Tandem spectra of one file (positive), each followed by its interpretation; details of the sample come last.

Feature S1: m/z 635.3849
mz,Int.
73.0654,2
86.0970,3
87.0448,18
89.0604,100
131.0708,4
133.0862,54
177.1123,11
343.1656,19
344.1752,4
[M+H]+ of C28H58O15, probably HO-PEG14-OH, OCCOCCOCCOCCOCCOCCOCCOCCOCCOCCOCCOCCOCCOCCO. Class: Organooxygen compounds. Observed at 3.1 min.
Assigned peaks: 87.0448 C4H7O2+; 89.0604 C4H9O2+; 131.0708 C6H11O3+; 133.0862 C6H13O3+; 177.1123 C8H17O4+
Chance of each structure for C28H58O15 [M+H]+: HO-PEG14-OH, OCCOCCOCCOCCOCCOCCOCCOCCOCCOCCOCCOCCOCCOCCO, p=81%; other, p=19%

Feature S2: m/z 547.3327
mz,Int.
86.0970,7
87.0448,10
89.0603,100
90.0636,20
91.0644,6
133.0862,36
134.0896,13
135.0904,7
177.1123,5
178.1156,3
[M+H]+ of C24H50O13, probably dodecaethylene glycol, OCCOCCOCCOCCOCCOCCOCCOCCOCCOCCOCCOCCO. Class: Organooxygen compounds. Observed at 2.7 min.
Assigned peaks: 87.0448 C4H7O2+; 89.0603 C4H9O2+; 133.0862 C6H13O3+; 177.1123 C8H17O4+
Chance of each structure for C24H50O13 [M+H]+: dodecaethylene glycol, OCCOCCOCCOCCOCCOCCOCCOCCOCCOCCOCCOCCO, p=86%; other, p=14%

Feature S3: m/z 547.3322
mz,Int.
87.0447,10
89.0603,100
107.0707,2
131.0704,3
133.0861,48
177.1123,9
[M+H]+ of C24H50O13, probably dodecaethylene glycol, OCCOCCOCCOCCOCCOCCOCCOCCOCCOCCOCCOCCO. Class: Organooxygen compounds. Observed at 3.0 min.
Assigned peaks: 87.0447 C4H7O2+; 89.0603 C4H9O2+; 133.0861 C6H13O3+; 177.1123 C8H17O4+
Chance of each structure for C24H50O13 [M+H]+: dodecaethylene glycol, OCCOCCOCCOCCOCCOCCOCCOCCOCCOCCOCCOCCO, p=84%; other, p=16%

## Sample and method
Organism or sample type: Homo sapiens
Instrument: Q Exactive
Study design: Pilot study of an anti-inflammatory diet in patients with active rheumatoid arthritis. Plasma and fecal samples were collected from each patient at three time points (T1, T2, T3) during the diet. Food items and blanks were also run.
Extract: methanol-water (1:1)
Treatment: anti-inflammatory diet
Method: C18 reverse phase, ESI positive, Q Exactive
Clinical group: rheumatoid arthritis
Time: visit T3
Material: feces
Dataset: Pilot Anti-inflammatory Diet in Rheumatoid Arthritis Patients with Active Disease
